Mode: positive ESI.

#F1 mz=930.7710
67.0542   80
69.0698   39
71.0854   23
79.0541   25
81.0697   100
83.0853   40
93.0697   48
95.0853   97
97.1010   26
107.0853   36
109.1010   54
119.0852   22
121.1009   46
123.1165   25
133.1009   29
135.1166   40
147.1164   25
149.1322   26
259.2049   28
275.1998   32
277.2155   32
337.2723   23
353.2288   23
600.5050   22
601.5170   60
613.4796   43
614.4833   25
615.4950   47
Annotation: Ion C57H104NO8+, likely [M+NH4]+ of C57H100O8; structure open. Confidence 0.87. Observed at 581 s.
Fragment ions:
- m/z 67.0542 C5H7+
- m/z 69.0698 C5H9+
- m/z 71.0854 C5H11+
- m/z 79.0541 C6H7+
- m/z 81.0697 C6H9+
- m/z 83.0853 C6H11+
- m/z 93.0697 C7H9+
- m/z 95.0853 C7H11+
- m/z 97.1010 C7H13+
- m/z 107.0853 C8H11+
- m/z 109.1010 C8H13+
- m/z 119.0852 C9H11+
- m/z 121.1009 C9H13+
- m/z 123.1165 C9H15+
- m/z 133.1009 C10H13+
- m/z 135.1166 C10H15+
- m/z 147.1164 C11H15+
- m/z 149.1322 C11H17+
- m/z 259.2049 C18H27O+
- m/z 275.1998 C18H27O2+
- m/z 277.2155 C18H29O2+
- m/z 337.2723 C21H37O3+
- m/z 601.5170 C39H69O4+
- m/z 613.4796 C39H65O5+

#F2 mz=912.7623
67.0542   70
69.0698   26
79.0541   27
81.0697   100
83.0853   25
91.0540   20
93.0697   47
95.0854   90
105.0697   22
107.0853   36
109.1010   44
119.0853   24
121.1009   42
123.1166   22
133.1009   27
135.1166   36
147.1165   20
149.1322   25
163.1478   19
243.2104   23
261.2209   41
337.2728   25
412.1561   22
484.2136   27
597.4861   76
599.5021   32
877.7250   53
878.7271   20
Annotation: Best ion formula, uncertain: C57H102NO7+. Observed at 583 s.
Fragment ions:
- m/z 67.0542 C5H7+
- m/z 69.0698 C5H9+
- m/z 79.0541 C6H7+
- m/z 81.0697 C6H9+
- m/z 83.0853 C6H11+
- m/z 91.0540 C7H7+
- m/z 93.0697 C7H9+
- m/z 95.0854 C7H11+
- m/z 105.0697 C8H9+
- m/z 107.0853 C8H11+
- m/z 109.1010 C8H13+
- m/z 119.0853 C9H11+
- m/z 121.1009 C9H13+
- m/z 123.1166 C9H15+
- m/z 133.1009 C10H13+
- m/z 135.1166 C10H15+
- m/z 147.1165 C11H15+
- m/z 149.1322 C11H17+
- m/z 163.1478 C12H19+
- m/z 243.2104 C18H27+
- m/z 261.2209 C18H29O+
- m/z 337.2728 C21H37O3+
- m/z 597.4861 C39H65O4+
- m/z 599.5021 C39H67O4+
- m/z 877.7250 C57H97O6+ (loss of H2O + NH3)

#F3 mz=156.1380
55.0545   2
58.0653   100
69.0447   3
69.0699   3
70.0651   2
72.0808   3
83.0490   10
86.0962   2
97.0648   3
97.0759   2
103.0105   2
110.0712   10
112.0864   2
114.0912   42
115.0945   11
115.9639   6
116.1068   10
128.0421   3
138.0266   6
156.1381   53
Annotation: Tentatively Triacetonamine, CC1(C)CC(=O)CC(C)(C)N1 (C9H17NO, [M+H]+). Confidence 0.57. Observed at 585 s.
Fragment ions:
- m/z 58.0653 C3H8N+ (loss of C6H10O)
- m/z 83.0490 C5H7O+ (loss of C4H11N)
- m/z 114.0912 C6H12NO+ (loss of C3H6)
- m/z 116.1068 C6H14NO+ (loss of C3H4)
- m/z 156.1381 precursor
Chance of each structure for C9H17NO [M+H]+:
- Triacetonamine, CC1(C)CC(=O)CC(C)(C)N1 0.57
- something else 0.43

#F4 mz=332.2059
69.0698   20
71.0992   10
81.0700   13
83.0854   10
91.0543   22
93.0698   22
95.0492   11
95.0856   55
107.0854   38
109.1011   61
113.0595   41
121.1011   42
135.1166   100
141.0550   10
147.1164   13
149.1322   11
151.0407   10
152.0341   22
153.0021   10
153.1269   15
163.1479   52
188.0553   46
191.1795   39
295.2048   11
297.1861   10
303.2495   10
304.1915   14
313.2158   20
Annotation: Best ion formula, uncertain: C16H30NO6+. Confidence 0.60. Observed at 586 s.
Fragment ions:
- m/z 69.0698 C5H9+
- m/z 81.0700 C6H9+
- m/z 83.0854 C6H11+
- m/z 91.0543 C7H7+
- m/z 93.0698 C7H9+
- m/z 95.0492 C6H7O+
- m/z 95.0856 C7H11+
- m/z 107.0854 C8H11+
- m/z 109.1011 C8H13+
- m/z 113.0595 C6H9O2+
- m/z 121.1011 C9H13+
- m/z 135.1166 C10H15+
- m/z 141.0550 C7H9O3+
- m/z 147.1164 C11H15+
- m/z 149.1322 C11H17+
- m/z 152.0341 C7H6NO3+
- m/z 153.1269 C10H17O+
- m/z 163.1479 C12H19+
- m/z 188.0553 C7H10NO5+
- m/z 191.1795 C14H23+

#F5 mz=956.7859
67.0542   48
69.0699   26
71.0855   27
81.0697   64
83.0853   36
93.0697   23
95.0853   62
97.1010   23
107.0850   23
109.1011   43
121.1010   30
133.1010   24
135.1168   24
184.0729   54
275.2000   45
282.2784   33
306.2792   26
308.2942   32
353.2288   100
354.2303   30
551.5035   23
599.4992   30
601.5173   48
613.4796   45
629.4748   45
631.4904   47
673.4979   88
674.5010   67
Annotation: By mass alone: 135.1168 C10H15+, 133.1010 C10H13+, 121.1010 C9H13+, 109.1011 C8H13+, 107.0850 C8H11+, 97.1010 C7H13+, 95.0853 C7H11+, 93.0697 C7H9+, 83.0853 C6H11+, 81.0697 C6H9+, 71.0855 C5H11+, 69.0699 C5H9+, 67.0542 C5H7+. No confident formula. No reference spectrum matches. Observed at 586 s.

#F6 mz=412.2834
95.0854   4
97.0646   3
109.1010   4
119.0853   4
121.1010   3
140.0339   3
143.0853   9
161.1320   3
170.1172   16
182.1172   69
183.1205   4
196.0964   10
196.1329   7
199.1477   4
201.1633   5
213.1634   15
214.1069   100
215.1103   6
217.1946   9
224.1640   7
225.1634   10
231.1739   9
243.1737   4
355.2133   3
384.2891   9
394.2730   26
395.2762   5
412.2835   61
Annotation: Ion formula C26H38NO3+; adduct and structure open. Confidence 0.99. Observed at 588 s.
Fragment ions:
- m/z 95.0854 C7H11+
- m/z 119.0853 C9H11+
- m/z 143.0853 C11H11+
- m/z 170.1172 C9H16NO2+
- m/z 182.1172 C10H16NO2+
- m/z 196.0964 C10H14NO3+
- m/z 196.1329 C11H18NO2+
- m/z 201.1633 C15H21+
- m/z 213.1634 C16H21+
- m/z 217.1946 C16H25+
- m/z 224.1640 C13H22NO2+
- m/z 225.1634 C17H21+
- m/z 231.1739 C16H23O+
- m/z 384.2891 C25H38NO2+ (loss of CO)
- m/z 394.2730 C26H36NO2+ (loss of H2O)
- m/z 412.2835 precursor

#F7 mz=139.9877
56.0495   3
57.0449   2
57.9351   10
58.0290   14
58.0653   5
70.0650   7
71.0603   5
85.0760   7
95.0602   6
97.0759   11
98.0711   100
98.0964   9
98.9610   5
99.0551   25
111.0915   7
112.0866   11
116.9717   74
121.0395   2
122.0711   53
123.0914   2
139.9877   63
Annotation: No confident formula. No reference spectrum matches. Observed at 589 s.

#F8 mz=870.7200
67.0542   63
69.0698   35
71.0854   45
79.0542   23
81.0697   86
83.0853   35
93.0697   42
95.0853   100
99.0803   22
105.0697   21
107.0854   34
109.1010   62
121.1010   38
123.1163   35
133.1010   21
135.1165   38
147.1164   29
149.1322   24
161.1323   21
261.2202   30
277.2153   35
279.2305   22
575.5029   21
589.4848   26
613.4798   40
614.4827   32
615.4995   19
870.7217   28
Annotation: Best ion formula, uncertain: C54H96NO7+. Observed at 593 s.
Fragment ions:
- m/z 67.0542 C5H7+
- m/z 69.0698 C5H9+
- m/z 71.0854 C5H11+
- m/z 79.0542 C6H7+
- m/z 81.0697 C6H9+
- m/z 83.0853 C6H11+
- m/z 93.0697 C7H9+
- m/z 95.0853 C7H11+
- m/z 99.0803 C6H11O+
- m/z 105.0697 C8H9+
- m/z 107.0854 C8H11+
- m/z 109.1010 C8H13+
- m/z 121.1010 C9H13+
- m/z 123.1163 C9H15+
- m/z 133.1010 C10H13+
- m/z 135.1165 C10H15+
- m/z 147.1164 C11H15+
- m/z 149.1322 C11H17+
- m/z 161.1323 C12H17+
- m/z 261.2202 C18H29O+
- m/z 277.2153 C18H29O2+
- m/z 279.2305 C18H31O2+
- m/z 575.5029 C37H67O4+
- m/z 613.4798 C39H65O5+
- m/z 615.4995 C39H67O5+
- m/z 870.7217 precursor

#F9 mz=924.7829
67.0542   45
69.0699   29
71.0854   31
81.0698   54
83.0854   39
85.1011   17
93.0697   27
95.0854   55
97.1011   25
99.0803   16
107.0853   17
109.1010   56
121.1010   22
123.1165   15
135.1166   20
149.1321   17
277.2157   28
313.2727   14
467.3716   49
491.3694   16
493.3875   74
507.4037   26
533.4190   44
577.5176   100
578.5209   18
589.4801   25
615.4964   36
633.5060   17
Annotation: By mass alone: 149.1321 C11H17+, 135.1166 C10H15+, 123.1165 C9H15+, 121.1010 C9H13+, 109.1010 C8H13+, 107.0853 C8H11+, 99.0803 C6H11O+, 97.1011 C7H13+, 95.0854 C7H11+, 93.0697 C7H9+, 85.1011 C6H13+, 83.0854 C6H11+, 81.0698 C6H9+, 71.0854 C5H11+, 69.0699 C5H9+, 67.0542 C5H7+. No confident formula. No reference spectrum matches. Observed at 594 s.

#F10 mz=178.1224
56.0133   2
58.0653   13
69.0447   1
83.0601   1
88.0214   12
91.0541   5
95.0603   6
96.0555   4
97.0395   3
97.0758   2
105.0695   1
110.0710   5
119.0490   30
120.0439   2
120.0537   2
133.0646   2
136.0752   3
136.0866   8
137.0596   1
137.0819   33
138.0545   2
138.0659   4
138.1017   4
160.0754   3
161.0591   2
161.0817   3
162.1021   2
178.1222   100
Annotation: Ion C11H16NO+, likely [M]+ of C11H16NO; structure open. Observed at 595 s.

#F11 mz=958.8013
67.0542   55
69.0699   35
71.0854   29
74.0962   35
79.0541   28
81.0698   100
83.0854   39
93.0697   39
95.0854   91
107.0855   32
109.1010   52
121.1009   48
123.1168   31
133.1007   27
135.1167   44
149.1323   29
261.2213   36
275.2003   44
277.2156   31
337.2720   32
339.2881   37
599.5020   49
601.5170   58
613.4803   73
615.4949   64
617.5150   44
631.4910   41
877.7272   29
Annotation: By mass alone: 149.1323 C11H17+, 135.1167 C10H15+, 133.1007 C10H13+, 123.1168 C9H15+, 121.1009 C9H13+, 109.1010 C8H13+, 107.0855 C8H11+, 95.0854 C7H11+, 93.0697 C7H9+, 83.0854 C6H11+, 81.0698 C6H9+, 79.0541 C6H7+, 74.0962 C4H12N+, 71.0854 C5H11+, 69.0699 C5H9+, 67.0542 C5H7+. No confident formula. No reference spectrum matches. Observed at 597 s.

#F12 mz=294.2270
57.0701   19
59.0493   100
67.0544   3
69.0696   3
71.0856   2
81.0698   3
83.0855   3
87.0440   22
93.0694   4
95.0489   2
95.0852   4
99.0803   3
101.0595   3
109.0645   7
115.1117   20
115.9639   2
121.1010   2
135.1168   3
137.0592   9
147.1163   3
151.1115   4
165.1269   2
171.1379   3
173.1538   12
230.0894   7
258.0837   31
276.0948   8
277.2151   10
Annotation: Ion C14H32NO5+, likely [M+NH4]+ of C14H28O5; structure open. Confidence 0.81. Observed at 597 s.
Fragment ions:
- m/z 57.0701 C4H9+
- m/z 59.0493 C3H7O+
- m/z 87.0440 C4H7O2+
- m/z 109.0645 C7H9O+
- m/z 115.1117 C7H15O+
- m/z 137.0592 C8H9O2+
- m/z 151.1115 C10H15O+
- m/z 173.1538 C10H21O2+

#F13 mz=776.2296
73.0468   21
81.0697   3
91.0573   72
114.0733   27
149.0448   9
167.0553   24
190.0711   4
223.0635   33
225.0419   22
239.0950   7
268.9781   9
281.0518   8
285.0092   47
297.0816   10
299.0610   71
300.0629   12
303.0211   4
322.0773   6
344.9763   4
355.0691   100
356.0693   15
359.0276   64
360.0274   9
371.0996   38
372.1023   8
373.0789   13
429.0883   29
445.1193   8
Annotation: Likely siloxane background ion. Confidence 0.95. Observed at 598 s.

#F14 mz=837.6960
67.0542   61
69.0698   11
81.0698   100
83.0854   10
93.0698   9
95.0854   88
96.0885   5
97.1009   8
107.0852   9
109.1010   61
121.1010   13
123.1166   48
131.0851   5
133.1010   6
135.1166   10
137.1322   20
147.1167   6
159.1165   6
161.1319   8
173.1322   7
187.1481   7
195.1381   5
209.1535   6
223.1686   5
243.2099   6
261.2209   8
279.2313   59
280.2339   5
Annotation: By mass alone: 173.1322 C13H17+, 161.1319 C12H17+, 159.1165 C12H15+, 147.1167 C11H15+, 137.1322 C10H17+, 135.1166 C10H15+, 133.1010 C10H13+, 123.1166 C9H15+, 121.1010 C9H13+, 109.1010 C8H13+, 107.0852 C8H11+, 97.1009 C7H13+, 95.0854 C7H11+, 93.0698 C7H9+, 83.0854 C6H11+, 81.0698 C6H9+, 69.0698 C5H9+, 67.0542 C5H7+. No confident formula. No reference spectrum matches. Observed at 599 s.

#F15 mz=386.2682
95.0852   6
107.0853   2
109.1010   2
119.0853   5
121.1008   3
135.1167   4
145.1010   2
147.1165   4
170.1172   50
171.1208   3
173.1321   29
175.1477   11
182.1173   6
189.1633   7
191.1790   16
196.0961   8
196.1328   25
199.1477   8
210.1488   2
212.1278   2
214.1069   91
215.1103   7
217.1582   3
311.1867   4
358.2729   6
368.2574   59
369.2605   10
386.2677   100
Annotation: Ion C24H36NO3+, likely [M+H]+ of C24H35NO3; structure open. Confidence 0.92. Observed at 600 s.
Fragment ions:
- m/z 95.0852 C7H11+
- m/z 119.0853 C9H11+
- m/z 135.1167 C10H15+
- m/z 147.1165 C11H15+
- m/z 170.1172 C9H16NO2+
- m/z 173.1321 C13H17+
- m/z 175.1477 C13H19+
- m/z 182.1173 C10H16NO2+
- m/z 189.1633 C14H21+
- m/z 191.1790 C14H23+
- m/z 196.0961 C10H14NO3+
- m/z 196.1328 C11H18NO2+
- m/z 199.1477 C15H19+
- m/z 358.2729 C23H36NO2+ (loss of CO)
- m/z 368.2574 C24H34NO2+ (loss of H2O)
- m/z 386.2677 precursor

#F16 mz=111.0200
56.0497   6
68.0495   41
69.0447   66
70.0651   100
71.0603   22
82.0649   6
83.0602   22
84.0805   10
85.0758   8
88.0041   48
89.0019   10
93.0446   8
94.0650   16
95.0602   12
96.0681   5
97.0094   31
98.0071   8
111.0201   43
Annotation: No confident formula. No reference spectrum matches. Observed at 601 s.

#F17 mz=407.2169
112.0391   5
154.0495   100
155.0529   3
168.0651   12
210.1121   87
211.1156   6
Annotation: Tentative formulas, best first: C21H31N2O6+ 0.68. Under C21H31N2O6+: peaks explained: 210.1121 C11H16NO3+, 168.0651 C8H10NO3+, 154.0495 C7H8NO3+, 112.0391 C5H6NO2+. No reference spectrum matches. Observed at 601 s.

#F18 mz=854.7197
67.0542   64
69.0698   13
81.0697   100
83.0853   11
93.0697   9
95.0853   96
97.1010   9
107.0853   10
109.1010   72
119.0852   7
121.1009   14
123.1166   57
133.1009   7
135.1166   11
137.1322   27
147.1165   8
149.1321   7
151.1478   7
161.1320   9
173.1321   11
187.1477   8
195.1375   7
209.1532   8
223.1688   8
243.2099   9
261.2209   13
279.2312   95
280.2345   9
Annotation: Best ion formula, uncertain: C54H96NO6+. This scan alone may not settle the call. Confidence 0.70. Observed at 601 s.
Fragment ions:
- m/z 67.0542 C5H7+
- m/z 69.0698 C5H9+
- m/z 81.0697 C6H9+
- m/z 83.0853 C6H11+
- m/z 93.0697 C7H9+
- m/z 95.0853 C7H11+
- m/z 97.1010 C7H13+
- m/z 107.0853 C8H11+
- m/z 109.1010 C8H13+
- m/z 119.0852 C9H11+
- m/z 121.1009 C9H13+
- m/z 123.1166 C9H15+
- m/z 133.1009 C10H13+
- m/z 135.1166 C10H15+
- m/z 137.1322 C10H17+
- m/z 147.1165 C11H15+
- m/z 149.1321 C11H17+
- m/z 151.1478 C11H19+
- m/z 161.1320 C12H17+
- m/z 173.1321 C13H17+
- m/z 187.1477 C14H19+
- m/z 195.1375 C12H19O2+
- m/z 209.1532 C13H21O2+
- m/z 223.1688 C14H23O2+
- m/z 243.2099 C18H27+
- m/z 261.2209 C18H29O+
- m/z 279.2312 C18H31O2+

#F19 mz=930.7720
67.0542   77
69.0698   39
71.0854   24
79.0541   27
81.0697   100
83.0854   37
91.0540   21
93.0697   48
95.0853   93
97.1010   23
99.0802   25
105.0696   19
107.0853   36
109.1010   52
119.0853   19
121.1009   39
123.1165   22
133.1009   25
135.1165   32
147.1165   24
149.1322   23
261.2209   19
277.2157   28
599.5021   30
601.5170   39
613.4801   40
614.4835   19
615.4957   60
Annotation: Ion C57H104NO8+, likely [M+NH4]+ of C57H100O8; structure open. Confidence 0.87. Observed at 602 s.
Fragment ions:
- m/z 67.0542 C5H7+
- m/z 69.0698 C5H9+
- m/z 71.0854 C5H11+
- m/z 79.0541 C6H7+
- m/z 81.0697 C6H9+
- m/z 83.0854 C6H11+
- m/z 91.0540 C7H7+
- m/z 93.0697 C7H9+
- m/z 95.0853 C7H11+
- m/z 97.1010 C7H13+
- m/z 99.0802 C6H11O+
- m/z 105.0696 C8H9+
- m/z 107.0853 C8H11+
- m/z 109.1010 C8H13+
- m/z 119.0853 C9H11+
- m/z 121.1009 C9H13+
- m/z 123.1165 C9H15+
- m/z 133.1009 C10H13+
- m/z 135.1165 C10H15+
- m/z 147.1165 C11H15+
- m/z 149.1322 C11H17+
- m/z 261.2209 C18H29O+
- m/z 277.2157 C18H29O2+
- m/z 599.5021 C39H67O4+
- m/z 601.5170 C39H69O4+
- m/z 613.4801 C39H65O5+
- m/z 615.4957 C39H67O5+

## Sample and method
Mass spectrometer: Q Exactive
Study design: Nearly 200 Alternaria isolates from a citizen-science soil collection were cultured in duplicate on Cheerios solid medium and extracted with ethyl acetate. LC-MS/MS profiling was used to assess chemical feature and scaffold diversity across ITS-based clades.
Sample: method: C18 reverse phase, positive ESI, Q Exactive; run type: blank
Dataset: Chemical and Genetic Fungal Diversity
